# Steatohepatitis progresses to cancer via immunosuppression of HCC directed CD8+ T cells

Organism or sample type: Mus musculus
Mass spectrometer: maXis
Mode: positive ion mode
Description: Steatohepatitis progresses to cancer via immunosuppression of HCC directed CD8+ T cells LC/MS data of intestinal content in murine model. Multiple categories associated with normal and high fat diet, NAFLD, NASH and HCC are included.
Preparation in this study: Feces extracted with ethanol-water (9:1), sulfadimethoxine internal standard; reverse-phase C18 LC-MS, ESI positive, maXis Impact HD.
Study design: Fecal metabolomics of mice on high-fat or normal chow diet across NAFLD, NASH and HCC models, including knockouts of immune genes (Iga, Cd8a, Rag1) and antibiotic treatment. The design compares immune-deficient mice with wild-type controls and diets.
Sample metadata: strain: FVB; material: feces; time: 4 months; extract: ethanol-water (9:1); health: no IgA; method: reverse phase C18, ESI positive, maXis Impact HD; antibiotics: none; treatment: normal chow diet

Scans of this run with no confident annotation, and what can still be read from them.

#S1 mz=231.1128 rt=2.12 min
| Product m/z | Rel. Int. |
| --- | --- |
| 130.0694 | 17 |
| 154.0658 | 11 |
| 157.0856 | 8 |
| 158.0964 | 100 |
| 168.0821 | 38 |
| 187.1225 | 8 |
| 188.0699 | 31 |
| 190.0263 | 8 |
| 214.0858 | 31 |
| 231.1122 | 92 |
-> Neutral losses: NH3 to 214.0858. [M+H]+ of C13H14N2O2, probably Tetrahydroharman-3-carboxylic acid, CC1NC(C(=O)O)Cc2c1[nH]c1ccccc21. A better scan would help confirm this.
Ranked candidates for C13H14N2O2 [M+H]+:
  Tetrahydroharman-3-carboxylic acid, CC1NC(C(=O)O)Cc2c1[nH]c1ccccc21 80%
  something else 20%

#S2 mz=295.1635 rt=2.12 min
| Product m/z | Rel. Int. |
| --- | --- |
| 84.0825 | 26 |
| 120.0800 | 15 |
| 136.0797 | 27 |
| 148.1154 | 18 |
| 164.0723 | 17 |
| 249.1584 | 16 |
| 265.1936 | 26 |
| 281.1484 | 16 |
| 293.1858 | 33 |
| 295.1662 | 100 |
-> Neutral losses: CH2O2 to 249.1584. The ion is C15H23N2O4+. A better scan would help confirm this.

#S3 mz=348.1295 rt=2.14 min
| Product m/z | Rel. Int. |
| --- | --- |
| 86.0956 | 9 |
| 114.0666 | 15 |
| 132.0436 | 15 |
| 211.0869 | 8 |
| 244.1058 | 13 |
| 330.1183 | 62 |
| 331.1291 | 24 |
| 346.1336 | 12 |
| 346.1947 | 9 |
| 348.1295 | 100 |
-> Neutral losses: H2O to 330.1183. By mass alone: 86.0956 C5H12N+.

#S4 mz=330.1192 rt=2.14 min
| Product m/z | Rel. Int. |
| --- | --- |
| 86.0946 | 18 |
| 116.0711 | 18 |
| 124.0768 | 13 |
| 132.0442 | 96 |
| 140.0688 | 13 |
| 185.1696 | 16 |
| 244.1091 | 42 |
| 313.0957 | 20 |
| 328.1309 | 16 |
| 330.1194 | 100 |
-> By mass alone: 116.0711 C5H10NO2+.

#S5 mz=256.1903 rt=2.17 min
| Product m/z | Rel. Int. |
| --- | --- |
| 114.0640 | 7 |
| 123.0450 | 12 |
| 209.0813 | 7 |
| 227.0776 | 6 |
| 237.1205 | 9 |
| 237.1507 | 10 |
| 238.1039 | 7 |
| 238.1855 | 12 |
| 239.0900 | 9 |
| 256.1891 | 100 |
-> The ion is C14H26NO3+. A better scan would help confirm this.

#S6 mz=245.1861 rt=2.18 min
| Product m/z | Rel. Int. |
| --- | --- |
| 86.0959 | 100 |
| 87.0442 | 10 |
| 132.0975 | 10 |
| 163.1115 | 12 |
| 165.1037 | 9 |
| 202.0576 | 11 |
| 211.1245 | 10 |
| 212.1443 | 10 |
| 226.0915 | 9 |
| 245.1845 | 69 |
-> Ion C12H25N2O3+, likely [M+H]+ of C12H24N2O3; structure open.
Ranked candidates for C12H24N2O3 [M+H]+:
  Leucylleucine, CC(C)CC(N)C(=O)NC(CC(C)C)C(=O)O 25%
  H-Leu-Ile-OH, CCC(C)C(NC(=O)C(N)CC(C)C)C(=O)O 5%
  something else 70%

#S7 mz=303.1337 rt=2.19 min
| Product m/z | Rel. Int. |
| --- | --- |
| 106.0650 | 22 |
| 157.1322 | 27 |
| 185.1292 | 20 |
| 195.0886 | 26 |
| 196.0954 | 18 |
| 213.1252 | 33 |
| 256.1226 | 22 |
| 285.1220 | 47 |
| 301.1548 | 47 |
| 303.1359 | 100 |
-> Neutral losses: H2O to 285.1220. By mass alone: 106.0650 C7H8N+.

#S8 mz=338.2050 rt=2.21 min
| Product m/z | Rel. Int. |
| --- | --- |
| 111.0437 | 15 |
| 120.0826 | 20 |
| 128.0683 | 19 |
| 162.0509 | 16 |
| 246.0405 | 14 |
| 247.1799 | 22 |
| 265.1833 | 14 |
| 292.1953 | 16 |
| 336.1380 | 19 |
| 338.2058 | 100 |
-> Tentative composition C15H29N3NaO4+. Another ion of the same compound would help confirm this.

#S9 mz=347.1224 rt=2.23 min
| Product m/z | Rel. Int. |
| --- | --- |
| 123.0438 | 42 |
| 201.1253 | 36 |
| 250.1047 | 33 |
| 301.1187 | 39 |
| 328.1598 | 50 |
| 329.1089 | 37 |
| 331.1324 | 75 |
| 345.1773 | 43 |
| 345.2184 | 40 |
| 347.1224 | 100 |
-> Tentative composition C17H19N2O6+. A better scan would help confirm this.

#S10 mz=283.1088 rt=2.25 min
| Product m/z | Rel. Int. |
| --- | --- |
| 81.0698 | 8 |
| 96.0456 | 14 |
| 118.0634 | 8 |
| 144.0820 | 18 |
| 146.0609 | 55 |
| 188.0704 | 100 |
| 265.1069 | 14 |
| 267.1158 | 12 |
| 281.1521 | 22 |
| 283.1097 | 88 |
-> By mass alone: 81.0698 C6H9+.

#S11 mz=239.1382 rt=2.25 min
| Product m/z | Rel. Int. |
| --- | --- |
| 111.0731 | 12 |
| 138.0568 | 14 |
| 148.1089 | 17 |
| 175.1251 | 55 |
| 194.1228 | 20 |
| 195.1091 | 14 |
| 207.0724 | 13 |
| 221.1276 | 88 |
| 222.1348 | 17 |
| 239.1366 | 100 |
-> Neutral losses: H2O to 221.1276.

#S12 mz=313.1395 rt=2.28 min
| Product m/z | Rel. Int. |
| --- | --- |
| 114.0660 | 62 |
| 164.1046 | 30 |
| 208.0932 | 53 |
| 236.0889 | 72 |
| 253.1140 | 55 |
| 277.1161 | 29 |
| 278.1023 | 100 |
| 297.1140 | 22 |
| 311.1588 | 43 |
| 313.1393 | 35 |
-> Neutral losses: H2O + NH3 to 278.1023. Tentative composition C14H21N2O6+. A better scan would help confirm this.

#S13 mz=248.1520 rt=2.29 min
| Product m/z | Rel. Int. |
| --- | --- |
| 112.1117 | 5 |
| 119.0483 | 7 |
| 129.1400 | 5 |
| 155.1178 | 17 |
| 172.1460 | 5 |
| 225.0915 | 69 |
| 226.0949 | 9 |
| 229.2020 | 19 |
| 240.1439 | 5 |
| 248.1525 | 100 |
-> By mass alone: 155.1178 C8H15N2O+, 112.1117 C7H14N+.

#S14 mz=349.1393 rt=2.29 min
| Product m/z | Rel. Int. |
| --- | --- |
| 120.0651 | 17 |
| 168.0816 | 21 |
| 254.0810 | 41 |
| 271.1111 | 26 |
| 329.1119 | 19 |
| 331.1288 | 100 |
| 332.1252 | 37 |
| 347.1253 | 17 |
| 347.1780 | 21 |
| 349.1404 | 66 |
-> Neutral losses: H2O to 331.1288. Tentative composition C17H21N2O6+.

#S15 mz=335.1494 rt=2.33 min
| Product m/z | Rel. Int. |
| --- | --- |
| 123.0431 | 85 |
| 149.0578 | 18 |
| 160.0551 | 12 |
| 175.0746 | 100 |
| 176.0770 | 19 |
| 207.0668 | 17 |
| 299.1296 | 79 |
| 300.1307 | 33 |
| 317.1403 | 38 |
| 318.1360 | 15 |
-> Tentative composition C18H23O6+.

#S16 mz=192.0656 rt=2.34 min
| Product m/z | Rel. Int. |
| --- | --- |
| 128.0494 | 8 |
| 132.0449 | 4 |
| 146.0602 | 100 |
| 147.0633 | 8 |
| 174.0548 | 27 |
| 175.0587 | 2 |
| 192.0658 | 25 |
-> Neutral losses: H2O to 174.0548, CH2O2 to 146.0602. [M+H]+ of C10H9NO3, probably (2-oxo-2,3-dihydro-1H-indol-3-yl)acetic acid, O=C(O)CC1C(O)=Nc2ccccc21.
Ranked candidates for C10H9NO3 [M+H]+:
  (2-oxo-2,3-dihydro-1H-indol-3-yl)acetic acid, O=C(O)CC1C(O)=Nc2ccccc21 78%
  4-hydroxy-1,2-dihydroquinoline-2-carboxylic acid, O=C(O)C1C=C(O)c2ccccc2N1 3%
  something else 19%

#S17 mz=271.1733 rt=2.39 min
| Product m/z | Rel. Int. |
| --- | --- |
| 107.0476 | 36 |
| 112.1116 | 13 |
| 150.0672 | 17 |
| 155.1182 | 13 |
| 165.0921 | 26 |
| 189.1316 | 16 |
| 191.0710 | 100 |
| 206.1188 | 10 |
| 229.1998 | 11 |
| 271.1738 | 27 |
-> By mass alone: 112.1116 C7H14N+.

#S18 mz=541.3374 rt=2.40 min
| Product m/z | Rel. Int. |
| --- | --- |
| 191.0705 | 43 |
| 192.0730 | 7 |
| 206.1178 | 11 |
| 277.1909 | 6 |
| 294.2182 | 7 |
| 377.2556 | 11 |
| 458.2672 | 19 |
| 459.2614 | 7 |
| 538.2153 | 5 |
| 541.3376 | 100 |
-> Ion C30H45N4O5+, likely [M+H]+ of C30H44N4O5; structure open.

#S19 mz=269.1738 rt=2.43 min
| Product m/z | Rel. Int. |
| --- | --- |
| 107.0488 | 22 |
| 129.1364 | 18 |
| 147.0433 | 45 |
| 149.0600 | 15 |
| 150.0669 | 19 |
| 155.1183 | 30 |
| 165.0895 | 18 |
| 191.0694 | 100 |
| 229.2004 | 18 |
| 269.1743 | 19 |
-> Tentative composition C15H25O4+. A better scan would help confirm this.

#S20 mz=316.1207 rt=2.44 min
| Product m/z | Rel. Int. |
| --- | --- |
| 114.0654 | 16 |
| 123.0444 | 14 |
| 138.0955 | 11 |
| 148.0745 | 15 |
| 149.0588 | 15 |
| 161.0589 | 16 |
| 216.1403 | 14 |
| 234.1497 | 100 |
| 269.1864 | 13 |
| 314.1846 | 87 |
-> By mass alone: 123.0444 C7H7O2+, 114.0654 C4H8N3O+.

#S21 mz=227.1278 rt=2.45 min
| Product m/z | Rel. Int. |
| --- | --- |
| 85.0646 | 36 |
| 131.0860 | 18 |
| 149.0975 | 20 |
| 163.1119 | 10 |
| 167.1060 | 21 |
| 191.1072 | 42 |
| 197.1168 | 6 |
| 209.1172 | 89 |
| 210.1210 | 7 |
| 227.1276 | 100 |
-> Neutral losses: H2O to 209.1172, 2 H2O to 191.1072, C2H4O2 to 167.1060, CH2O2 + H2O to 163.1119. Likely 12-hydroxyjasmonic acid, O=C(O)CC1CCC(=O)C1CC=CCCO or a close isomer (C12H18O4, [M+H]+).
Ranked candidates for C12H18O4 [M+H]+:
  12-hydroxyjasmonic acid, O=C(O)CC1CCC(=O)C1CC=CCCO 47%
  4'-hydroxyjasmonic acid, CC(O)C=CCC1C(=O)CCC1CC(=O)O 3%
  something else 50%

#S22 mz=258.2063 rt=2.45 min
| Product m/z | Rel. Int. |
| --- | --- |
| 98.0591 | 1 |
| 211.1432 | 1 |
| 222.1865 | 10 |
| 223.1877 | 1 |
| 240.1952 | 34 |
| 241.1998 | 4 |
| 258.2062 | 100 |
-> Neutral losses: H2O to 240.1952. Ion C14H28NO3+, likely [M+H]+ of C14H27NO3; structure open. A better scan would help confirm this.

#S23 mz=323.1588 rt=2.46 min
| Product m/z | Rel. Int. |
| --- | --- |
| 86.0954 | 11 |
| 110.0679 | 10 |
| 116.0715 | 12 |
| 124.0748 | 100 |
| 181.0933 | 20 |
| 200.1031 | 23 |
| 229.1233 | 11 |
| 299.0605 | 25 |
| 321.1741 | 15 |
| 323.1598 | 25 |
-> By mass alone: 86.0954 C5H12N+.

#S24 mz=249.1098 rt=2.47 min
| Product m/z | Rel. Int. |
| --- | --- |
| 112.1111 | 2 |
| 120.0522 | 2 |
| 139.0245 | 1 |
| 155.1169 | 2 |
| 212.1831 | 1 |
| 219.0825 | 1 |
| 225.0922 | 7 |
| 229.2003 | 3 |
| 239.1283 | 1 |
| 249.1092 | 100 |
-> The ion is C12H18NaO4+. Another ion of the same compound would help confirm this.

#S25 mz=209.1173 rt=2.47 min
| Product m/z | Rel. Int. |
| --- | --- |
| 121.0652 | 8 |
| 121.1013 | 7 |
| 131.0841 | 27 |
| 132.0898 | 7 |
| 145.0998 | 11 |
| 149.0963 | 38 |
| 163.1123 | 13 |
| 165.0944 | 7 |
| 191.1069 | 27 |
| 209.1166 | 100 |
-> Neutral losses: H2O to 191.1069, CH2O2 to 163.1123, C2H4O2 to 149.0963. The ion is C12H17O3+. A better scan would help confirm this.

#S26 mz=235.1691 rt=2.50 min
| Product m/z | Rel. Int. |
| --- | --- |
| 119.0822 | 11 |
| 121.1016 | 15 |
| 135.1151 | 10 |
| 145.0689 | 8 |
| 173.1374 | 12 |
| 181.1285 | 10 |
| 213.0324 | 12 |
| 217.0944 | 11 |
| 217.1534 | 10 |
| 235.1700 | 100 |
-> The ion is C15H23O2+.

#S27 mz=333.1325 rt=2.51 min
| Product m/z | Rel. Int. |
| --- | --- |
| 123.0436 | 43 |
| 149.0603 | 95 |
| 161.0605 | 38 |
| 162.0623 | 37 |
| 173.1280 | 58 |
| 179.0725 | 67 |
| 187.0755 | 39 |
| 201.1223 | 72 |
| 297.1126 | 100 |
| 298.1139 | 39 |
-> Neutral losses: C6H10O4 to 187.0755.

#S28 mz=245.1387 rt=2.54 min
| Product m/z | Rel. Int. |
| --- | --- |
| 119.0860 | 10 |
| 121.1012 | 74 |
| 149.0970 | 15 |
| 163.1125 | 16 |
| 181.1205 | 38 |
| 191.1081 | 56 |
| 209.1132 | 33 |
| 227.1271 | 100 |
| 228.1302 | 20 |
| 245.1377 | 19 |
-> Neutral losses: H2O to 227.1271. Ion C12H21O5+, likely [M+H]+ of C12H20O5; structure open.

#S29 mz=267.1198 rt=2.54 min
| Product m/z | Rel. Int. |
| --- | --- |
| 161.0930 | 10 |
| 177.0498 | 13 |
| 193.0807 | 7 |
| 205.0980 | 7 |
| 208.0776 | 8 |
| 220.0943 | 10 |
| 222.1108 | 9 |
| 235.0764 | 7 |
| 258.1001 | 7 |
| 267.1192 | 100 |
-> The ion is C12H20NaO5+. Another ion of the same compound would help confirm this.

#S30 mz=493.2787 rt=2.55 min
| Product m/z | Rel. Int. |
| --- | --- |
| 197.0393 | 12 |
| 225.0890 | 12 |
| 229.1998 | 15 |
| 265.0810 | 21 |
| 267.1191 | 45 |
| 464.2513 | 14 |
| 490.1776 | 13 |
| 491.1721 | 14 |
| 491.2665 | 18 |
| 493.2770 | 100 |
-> Tentative composition C28H37N4O4+. A better scan would help confirm this.

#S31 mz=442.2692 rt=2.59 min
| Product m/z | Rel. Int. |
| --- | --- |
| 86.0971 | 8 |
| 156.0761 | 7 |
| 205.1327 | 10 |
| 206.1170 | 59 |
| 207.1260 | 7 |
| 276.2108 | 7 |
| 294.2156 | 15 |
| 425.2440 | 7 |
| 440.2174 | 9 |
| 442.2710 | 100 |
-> Tentative composition C25H36N3O4+.

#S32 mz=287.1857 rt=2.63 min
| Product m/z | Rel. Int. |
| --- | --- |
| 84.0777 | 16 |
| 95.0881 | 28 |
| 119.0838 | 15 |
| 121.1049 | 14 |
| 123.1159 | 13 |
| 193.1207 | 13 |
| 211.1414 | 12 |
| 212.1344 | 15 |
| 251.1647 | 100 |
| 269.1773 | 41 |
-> Neutral losses: 2 H2O to 251.1647. Tentative composition C15H27O5+.

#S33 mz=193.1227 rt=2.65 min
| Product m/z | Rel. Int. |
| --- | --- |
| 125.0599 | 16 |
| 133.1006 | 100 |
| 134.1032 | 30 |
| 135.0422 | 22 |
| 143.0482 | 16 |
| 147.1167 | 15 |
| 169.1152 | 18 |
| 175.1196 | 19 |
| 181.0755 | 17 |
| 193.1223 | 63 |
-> Neutral losses: CH2O2 to 147.1167, C2H4O2 to 133.1006, C5H8 to 125.0599. Ion C12H17O2+, likely [M+H]+ of C12H16O2; structure open.

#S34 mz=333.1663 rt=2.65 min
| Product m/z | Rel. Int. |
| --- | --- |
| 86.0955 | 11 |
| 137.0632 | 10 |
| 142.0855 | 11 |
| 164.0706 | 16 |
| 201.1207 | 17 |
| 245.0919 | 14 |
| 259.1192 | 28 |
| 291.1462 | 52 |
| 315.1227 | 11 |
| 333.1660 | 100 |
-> By mass alone: 86.0955 C5H12N+. Commonly read as 86.0955 (leucine or isoleucine immonium), though other structures fit.
